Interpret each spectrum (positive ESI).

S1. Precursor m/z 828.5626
Abundant: 828.5552 [C46H80NNaO8P+ (precursor)]
Less abundant: 645.4874	769.4806 [C43H71NaO8P+ (C3H9N lost)]
Low abundance: 86.0962 [C5H12N+]	146.9814 [C2H5NaO4P+]	623.5056	646.4902	770.4823
C46H80NNaO8P+; most likely C46H80NO8P as [M+Na]+. No structure assigned. Class: Glycerophospholipids. Eluted at 6.2 min.

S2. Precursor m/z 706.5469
Abundant: 184.0732 [C5H15NO4P+]	706.5376 [C38H77NO8P+ (precursor)]
Low abundance: 185.0782
Probably PC 30:0, C38H76NO8P, as [M+H]+. Eluted at 6.2 min.

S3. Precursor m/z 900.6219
Abundant: 900.6093 [C52H87NO9P+ (precursor)]
Less abundant: 184.0736 [C5H15NO4P+]
Low abundance: 124.9973
Tentative composition C52H87NO9P+. Eluted at 6.2 min.

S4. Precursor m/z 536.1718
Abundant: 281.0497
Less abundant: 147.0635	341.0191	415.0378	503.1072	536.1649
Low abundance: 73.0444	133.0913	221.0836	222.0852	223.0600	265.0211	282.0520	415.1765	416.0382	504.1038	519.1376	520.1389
Reads as siloxane background ion. Eluted at 6.2 min.

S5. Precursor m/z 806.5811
Abundant: 806.5723 [C46H81NO8P+ (precursor)]
Less abundant: 184.0731 [C5H15NO4P+]
Low abundance: 86.0962
C46H81NO8P+; most likely C46H80NO8P as [M+H]+. No structure assigned. Class: Glycerophospholipids. Eluted at 6.2 min.

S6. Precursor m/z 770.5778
Abundant: 184.0737 [C5H15NO4P+]	770.5700 [C43H81NO8P+ (precursor)]
Low abundance: 184.0384 [C11H6NO2+]	759.5805
Tentative composition C43H81NO8P+. Eluted at 6.2 min.

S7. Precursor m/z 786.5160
Abundant: 786.5065 [C43H74NNaO8P+ (precursor)]
Less abundant: 164.0085 [C2H8NNaO4P+]	184.0747 [C12H10NO+]	645.4848	743.4604 [C41H69NaO8P+ (C2H5N lost)]
Low abundance: 91.0527	95.0855 [C7H11+]	120.9656	185.0791	415.2193	530.2609	623.5095	645.6385	646.4901	663.4955	664.4870	707.4703	743.5432	744.4666
Composition C43H74NNaO8P+; not identified further. Class: Glycerophospholipids. Eluted at 6.2 min.

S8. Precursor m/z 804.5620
Abundant: 86.0964 [C5H12N+]	184.0725
Less abundant: 621.4852	745.4722 [C41H71NaO8P+ (C3H9N lost)]	746.4843 [C41H72NaO8P+•]
Low abundance: 133.0838	146.9811 [C2H5NaO4P+]	166.0602	575.4923	597.4797	598.4822	600.4979	663.5219	769.4794	780.5495
Tentative composition C44H80NNaO8P+. Class: Glycerophospholipids. Eluted at 6.3 min.

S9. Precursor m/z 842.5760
Abundant: 842.5676 [C47H82NNaO8P+ (precursor)]
Less abundant: 659.4990	783.4929 [C44H73NaO8P+ (C3H9N lost)]
Low abundance: 86.0984	146.9785	184.0450	184.0737	455.2530	660.5085	671.4937	701.5404	783.8554	784.0695	784.4925 [C43H72NNaO8P+ (C4H10 lost)]	784.5961	785.4523	785.5981	795.4889
C47H82NNaO8P+; most likely C47H82NO8P as [M+Na]+. No structure assigned. Class: Glycerophospholipids. Eluted at 6.3 min.

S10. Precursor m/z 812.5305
Abundant: 812.5211 [C45H76NNaO8P+ (precursor)]
Less abundant: 164.0079 [C2H8NNaO4P+]	184.0737	186.0760 [C8H12NO4+]	671.5032	672.5034	769.4783 [C43H71NaO8P+ (C2H5N lost)]
Low abundance: 93.0683	120.9605	185.0757	598.5112	638.5179	721.4817	753.4909	769.7988	770.4688 [C42H70NNaO8P+ (C3H6 lost)]	780.5421	783.4957 [C44H73NaO8P+ (CH3N lost)]
Tentative composition C45H76NNaO8P+. Class: Glycerophospholipids. Eluted at 6.3 min.

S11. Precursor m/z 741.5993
Abundant: 184.0726 [C5H15NO4P+]	741.5922 [C42H82N2O6P+ (precursor)]
Less abundant: 600.5076	601.5178
Low abundance: 86.0976	104.1050	362.2849
Tentative composition C42H82N2O6P+. Eluted at 6.3 min.

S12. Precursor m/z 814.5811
Abundant: 755.4981 [C43H73NaO7P+ (C3H9N lost)]	814.5745 [C46H82NNaO7P+ (precursor)]
Less abundant: 86.0964 [C5H12N+]	184.0733	631.5051	756.4963 [C42H72NNaO7P+ (C4H10 lost)]
Low abundance: 146.9836 [C4H4O4P+]	164.0080 [C2H8NNaO4P+]	165.0098	333.2848	509.3806	595.4722	609.5222	616.6069	632.5025	650.5023	673.5128	673.5764	771.4853
Probably PC O-38:6, C46H82NO7P, as [M+Na]+. Eluted at 6.4 min.

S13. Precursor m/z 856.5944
Abundant: 856.5841 [C48H84NNaO8P+ (precursor)]
Less abundant: 673.5173	797.5097 [C45H75NaO8P+ (C3H9N lost)]
Low abundance: 71.0734	86.0960 [C5H12N+]	146.9822 [C2H5NaO4P+]	184.0739	651.5292	652.5486	674.5192	798.5154	845.7309
C48H84NNaO8P+; most likely C48H84NO8P as [M+Na]+. No structure assigned. Class: Glycerophospholipids. Eluted at 6.5 min.

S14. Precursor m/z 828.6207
Abundant: 184.0721 [C5H15NO4P+]
Less abundant: 769.5114
Low abundance: 185.0764	443.2067	646.4851	769.4718
C46H87NO9P+; most likely C46H86NO9P as [M+H]+. No structure assigned. This scan alone may not settle the call. Eluted at 6.5 min.

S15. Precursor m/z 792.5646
Abundant: 651.5355 [C43H71O4+]	792.5547 [C45H79NO8P+ (precursor)]
Less abundant: 652.5373
Tentative composition C45H79NO8P+. Class: Glycerophospholipids. This scan alone may not settle the call. Eluted at 6.5 min.

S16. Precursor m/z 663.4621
Abundant: 495.2672 [C30H40O4P+]	551.3299 [C34H48O4P+]	607.3930 [C38H56O4P+ (C4H8 lost)]
Less abundant: 552.3320	608.3962	663.4553 [C42H64O4P+ (precursor)]
Low abundance: 383.1402	439.2034 [C26H32O4P+]	496.2693
[M+H]+ of C42H63O4P, probably Tris(2,4-di-tert-butylphenyl)phosphate, CC(C)(C)c1ccc(OP(=O)(Oc2ccc(C(C)(C)C)cc2C(C)(C)C)Oc2ccc(C(C)(C)C)cc2C(C)(C)C)c(C(C)(C)C)c1. Class: Organic phosphoric acids and derivatives. Eluted at 6.5 min.
Structure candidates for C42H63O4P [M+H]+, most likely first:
Tris(2,4-di-tert-butylphenyl)phosphate, CC(C)(C)c1ccc(OP(=O)(Oc2ccc(C(C)(C)C)cc2C(C)(C)C)Oc2ccc(C(C)(C)C)cc2C(C)(C)C)c(C(C)(C)C)c1 (87%)
something else (13%)

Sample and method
Instrument: 6560 Q-TOF LC/MS
Study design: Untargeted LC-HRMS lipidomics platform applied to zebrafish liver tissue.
Run type: pooled QC
Dataset: Lipidomics of zebrafish liver tissues
